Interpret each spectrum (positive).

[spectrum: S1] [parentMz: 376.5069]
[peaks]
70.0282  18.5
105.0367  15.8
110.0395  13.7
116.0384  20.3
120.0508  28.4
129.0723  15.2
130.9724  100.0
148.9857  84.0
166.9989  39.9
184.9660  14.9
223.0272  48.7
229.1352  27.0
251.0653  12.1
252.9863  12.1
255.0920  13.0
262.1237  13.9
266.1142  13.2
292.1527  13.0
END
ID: Reads as inorganic or metal-containing ion. A better scan would help confirm this. RT = 4.4 min

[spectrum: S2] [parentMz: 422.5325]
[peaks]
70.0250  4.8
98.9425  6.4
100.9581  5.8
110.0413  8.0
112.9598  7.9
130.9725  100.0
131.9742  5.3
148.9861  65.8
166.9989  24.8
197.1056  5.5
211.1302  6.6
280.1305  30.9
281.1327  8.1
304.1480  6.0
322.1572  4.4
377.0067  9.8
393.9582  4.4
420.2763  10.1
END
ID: Reads as inorganic or metal-containing ion. A better scan would help confirm this. RT = 4.4 min

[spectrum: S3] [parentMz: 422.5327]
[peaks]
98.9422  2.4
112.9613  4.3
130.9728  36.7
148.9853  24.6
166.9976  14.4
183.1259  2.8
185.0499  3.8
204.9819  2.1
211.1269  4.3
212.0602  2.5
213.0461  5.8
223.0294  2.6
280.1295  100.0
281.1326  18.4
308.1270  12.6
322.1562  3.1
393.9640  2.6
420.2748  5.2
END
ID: Reads as inorganic or metal-containing ion. A better scan would help confirm this. RT = 4.5 min

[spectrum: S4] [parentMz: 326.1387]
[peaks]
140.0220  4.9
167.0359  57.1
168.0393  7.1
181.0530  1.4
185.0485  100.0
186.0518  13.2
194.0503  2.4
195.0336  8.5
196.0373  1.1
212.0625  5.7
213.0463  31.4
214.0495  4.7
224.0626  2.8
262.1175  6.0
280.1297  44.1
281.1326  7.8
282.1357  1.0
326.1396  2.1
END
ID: Likely formula C19H19NO4 ([M+H]+, ion C19H20NO4+). RT = 4.6 min

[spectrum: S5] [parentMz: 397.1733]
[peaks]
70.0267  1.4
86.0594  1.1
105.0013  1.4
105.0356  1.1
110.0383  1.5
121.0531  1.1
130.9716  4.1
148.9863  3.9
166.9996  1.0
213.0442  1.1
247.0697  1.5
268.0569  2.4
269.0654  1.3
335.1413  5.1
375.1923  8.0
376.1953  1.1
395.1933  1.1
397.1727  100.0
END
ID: Ion formula probably C20H26N2NaO5+. A better scan would help confirm this. RT = 4.6 min

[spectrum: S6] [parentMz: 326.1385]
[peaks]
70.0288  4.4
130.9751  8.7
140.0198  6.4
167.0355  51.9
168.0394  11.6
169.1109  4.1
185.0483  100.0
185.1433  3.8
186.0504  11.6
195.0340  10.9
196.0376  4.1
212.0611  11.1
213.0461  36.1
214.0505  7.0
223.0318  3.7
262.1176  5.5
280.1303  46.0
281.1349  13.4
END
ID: Ion formula probably C19H20NO4+. RT = 4.7 min

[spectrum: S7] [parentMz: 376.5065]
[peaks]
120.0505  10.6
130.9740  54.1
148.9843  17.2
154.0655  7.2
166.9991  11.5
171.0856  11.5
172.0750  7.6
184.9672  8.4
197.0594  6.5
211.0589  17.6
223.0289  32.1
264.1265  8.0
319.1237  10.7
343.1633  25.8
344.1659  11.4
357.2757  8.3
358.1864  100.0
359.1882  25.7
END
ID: Small ions: 154.0655 C11H8N+. RT = 4.7 min

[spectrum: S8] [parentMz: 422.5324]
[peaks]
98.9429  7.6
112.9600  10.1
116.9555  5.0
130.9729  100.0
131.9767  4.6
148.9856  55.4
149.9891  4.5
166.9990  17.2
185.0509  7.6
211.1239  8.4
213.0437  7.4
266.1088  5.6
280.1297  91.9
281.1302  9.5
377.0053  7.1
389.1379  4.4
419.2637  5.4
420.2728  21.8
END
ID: Reads as inorganic or metal-containing ion. A better scan would help confirm this. RT = 4.7 min

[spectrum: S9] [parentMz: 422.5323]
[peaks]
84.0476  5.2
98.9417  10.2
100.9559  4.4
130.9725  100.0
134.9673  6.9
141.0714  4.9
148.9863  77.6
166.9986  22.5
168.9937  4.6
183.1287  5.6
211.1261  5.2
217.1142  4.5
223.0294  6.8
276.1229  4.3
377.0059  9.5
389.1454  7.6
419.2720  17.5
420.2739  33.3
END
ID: Reads as inorganic or metal-containing ion. RT = 4.8 min

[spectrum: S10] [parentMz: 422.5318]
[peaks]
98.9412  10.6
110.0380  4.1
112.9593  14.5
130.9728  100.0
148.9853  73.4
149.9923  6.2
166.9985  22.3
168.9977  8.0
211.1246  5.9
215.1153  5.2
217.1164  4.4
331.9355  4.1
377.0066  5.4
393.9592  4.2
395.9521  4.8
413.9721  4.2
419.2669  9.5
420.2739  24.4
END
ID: Reads as inorganic or metal-containing ion. RT = 4.8 min

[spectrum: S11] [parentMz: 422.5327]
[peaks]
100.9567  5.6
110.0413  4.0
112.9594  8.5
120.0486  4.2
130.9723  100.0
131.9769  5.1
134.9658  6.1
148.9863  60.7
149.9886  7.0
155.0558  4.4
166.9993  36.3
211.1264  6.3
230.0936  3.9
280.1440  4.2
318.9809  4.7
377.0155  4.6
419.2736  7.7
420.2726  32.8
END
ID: Reads as inorganic or metal-containing ion. RT = 4.8 min

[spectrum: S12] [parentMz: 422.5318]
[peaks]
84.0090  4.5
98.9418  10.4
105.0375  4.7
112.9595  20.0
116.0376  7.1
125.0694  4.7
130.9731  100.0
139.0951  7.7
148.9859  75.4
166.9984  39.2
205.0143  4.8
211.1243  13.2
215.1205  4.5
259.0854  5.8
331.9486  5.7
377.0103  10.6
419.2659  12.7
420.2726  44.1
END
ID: Reads as inorganic or metal-containing ion. RT = 4.8 min

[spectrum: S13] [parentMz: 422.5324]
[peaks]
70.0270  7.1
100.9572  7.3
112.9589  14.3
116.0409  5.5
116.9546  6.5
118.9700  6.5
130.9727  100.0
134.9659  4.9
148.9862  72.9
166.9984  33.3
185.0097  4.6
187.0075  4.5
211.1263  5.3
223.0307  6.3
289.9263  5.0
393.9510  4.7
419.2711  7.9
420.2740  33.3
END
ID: Reads as inorganic or metal-containing ion. RT = 4.9 min

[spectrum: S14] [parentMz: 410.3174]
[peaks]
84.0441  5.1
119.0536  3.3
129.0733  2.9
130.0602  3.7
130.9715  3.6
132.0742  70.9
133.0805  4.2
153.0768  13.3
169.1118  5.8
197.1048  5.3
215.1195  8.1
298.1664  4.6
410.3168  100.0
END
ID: Small ions: 153.0768 C6H9N4O+, 84.0441 C4H6NO+. RT = 5.2 min

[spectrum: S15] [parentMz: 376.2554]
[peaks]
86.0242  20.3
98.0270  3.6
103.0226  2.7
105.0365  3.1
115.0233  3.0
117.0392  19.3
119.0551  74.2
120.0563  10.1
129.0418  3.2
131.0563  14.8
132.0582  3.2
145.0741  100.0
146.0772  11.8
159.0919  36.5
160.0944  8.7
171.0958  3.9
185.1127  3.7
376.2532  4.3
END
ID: Small ions: 159.0919 C10H11N2+, 86.0242 C3H4NO2+. RT = 5.7 min

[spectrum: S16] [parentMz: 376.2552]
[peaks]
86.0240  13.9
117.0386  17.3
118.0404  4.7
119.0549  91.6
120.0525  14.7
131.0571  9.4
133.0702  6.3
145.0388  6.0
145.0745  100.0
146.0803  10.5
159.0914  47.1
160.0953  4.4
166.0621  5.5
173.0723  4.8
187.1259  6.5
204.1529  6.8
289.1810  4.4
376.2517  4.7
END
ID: Small ions: 159.0914 C10H11N2+, 86.0240 C3H4NO2+. RT = 5.8 min

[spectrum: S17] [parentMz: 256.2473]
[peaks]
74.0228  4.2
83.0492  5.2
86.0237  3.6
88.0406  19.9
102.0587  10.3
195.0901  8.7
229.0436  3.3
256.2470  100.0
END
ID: Unassigned. RT = 5.9 min

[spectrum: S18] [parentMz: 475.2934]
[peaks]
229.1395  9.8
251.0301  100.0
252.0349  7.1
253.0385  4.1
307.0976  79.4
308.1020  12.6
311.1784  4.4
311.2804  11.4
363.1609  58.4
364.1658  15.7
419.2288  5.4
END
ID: Ion formula probably C26H35N8O+. Another ion of the same compound would help confirm this. Much of the strong signal is not assigned to this ion. RT = 5.9 min

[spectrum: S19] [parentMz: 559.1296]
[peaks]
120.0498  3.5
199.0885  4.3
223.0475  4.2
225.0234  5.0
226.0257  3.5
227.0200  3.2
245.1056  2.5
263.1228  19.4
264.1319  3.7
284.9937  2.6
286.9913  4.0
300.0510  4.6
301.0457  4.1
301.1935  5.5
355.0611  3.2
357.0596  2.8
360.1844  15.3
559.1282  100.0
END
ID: Ion formula probably C26H25ClN6NaO3S+. A better scan would help confirm this. RT = 6.2 min.
Structure candidates for C26H25ClN6O3S [M+Na]+, most likely first: N#CCCN(C1CCCC1)S(=O)(=O)c1ccc(Nc2ncc3c(n2)-c2ccc(Cl)cc2NC(=O)C3)cc1 0.08; [C-]#[N+]CCN(C1CCCC1)S(=O)(=O)c1ccc(Nc2ncc3c(n2)-c2ccc(Cl)cc2NC(=O)C3)cc1 0.03; other 0.89
Peaks: 360.1844 = C23H24N2O2+•; 559.1282 = C26H25ClN6NaO3S+ (precursor)

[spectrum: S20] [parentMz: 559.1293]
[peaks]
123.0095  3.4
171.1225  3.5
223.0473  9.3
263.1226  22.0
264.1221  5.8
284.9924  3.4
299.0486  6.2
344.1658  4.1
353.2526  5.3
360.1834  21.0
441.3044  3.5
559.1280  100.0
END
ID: Ion formula probably C26H25ClN6NaO3S+. A better scan would help confirm this. RT = 6.2 min.
Structure candidates for C26H25ClN6O3S [M+Na]+, most likely first: N#CCCN(C1CCCC1)S(=O)(=O)c1ccc(Nc2ncc3c(n2)-c2ccc(Cl)cc2NC(=O)C3)cc1 0.08; [C-]#[N+]CCN(C1CCCC1)S(=O)(=O)c1ccc(Nc2ncc3c(n2)-c2ccc(Cl)cc2NC(=O)C3)cc1 0.03; other 0.89
Peaks: 360.1834 = C23H24N2O2+•; 559.1280 = C26H25ClN6NaO3S+ (precursor)

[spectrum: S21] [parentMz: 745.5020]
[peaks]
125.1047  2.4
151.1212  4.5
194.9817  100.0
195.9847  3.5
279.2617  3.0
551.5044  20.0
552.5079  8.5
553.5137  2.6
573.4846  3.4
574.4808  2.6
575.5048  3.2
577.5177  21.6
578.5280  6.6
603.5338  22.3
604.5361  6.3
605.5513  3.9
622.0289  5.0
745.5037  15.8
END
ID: Ion formula probably C38H75NaO10P+. RT = 6.5 min.
Peaks: 551.5044 = C35H67O4+; 603.5338 = C37H72NaO4+; 745.5037 = C38H75NaO10P+ (precursor)

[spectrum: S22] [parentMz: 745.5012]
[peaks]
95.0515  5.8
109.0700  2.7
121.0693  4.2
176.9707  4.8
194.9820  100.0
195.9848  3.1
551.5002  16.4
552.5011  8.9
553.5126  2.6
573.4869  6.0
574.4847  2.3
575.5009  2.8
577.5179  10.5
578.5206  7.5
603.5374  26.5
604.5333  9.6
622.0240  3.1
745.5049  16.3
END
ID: Ion formula probably C38H75NaO10P+. RT = 6.5 min.
Peaks: 551.5002 = C33H68NaO4+; 745.5049 = C38H75NaO10P+ (precursor)

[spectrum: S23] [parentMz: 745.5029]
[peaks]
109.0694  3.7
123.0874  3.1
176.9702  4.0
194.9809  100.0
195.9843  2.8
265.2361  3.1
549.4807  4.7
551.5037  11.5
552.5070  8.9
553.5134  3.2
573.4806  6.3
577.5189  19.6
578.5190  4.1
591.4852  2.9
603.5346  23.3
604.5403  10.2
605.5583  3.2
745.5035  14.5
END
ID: Ion formula probably C40H74O10P+. The call may need more than this one scan. Much of the strong signal is not assigned to this ion. RT = 6.6 min

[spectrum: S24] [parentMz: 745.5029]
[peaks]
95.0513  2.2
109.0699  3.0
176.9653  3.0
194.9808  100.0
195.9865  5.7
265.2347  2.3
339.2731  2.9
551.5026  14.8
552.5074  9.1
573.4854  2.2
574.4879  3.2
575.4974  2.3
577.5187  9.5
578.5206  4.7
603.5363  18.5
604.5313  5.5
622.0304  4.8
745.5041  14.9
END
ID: Ion formula probably C38H75NaO10P+. RT = 6.6 min.
Peaks: 577.5187 = C37H69O4+; 745.5041 = C38H75NaO10P+ (precursor)

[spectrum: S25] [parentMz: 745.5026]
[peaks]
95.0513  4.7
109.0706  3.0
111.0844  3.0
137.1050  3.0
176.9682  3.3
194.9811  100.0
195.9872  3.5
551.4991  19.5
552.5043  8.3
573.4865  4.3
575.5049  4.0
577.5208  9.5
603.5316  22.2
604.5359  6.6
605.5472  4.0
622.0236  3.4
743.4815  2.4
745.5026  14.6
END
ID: Ion formula probably C38H75NaO10P+. Another ion of the same compound would help confirm this. RT = 6.6 min.
Peaks: 551.4991 = C33H68NaO4+; 577.5208 = C37H69O4+; 603.5316 = C37H72NaO4+; 605.5472 = C37H74NaO4+; 745.5026 = C38H75NaO10P+ (precursor)

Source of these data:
Organism or sample type: Staphylococcus sp.
Mass spectrometer: impact HD
Sample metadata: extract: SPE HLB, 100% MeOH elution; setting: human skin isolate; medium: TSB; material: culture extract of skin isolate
Dataset: Human Skin Microbiome Isolates
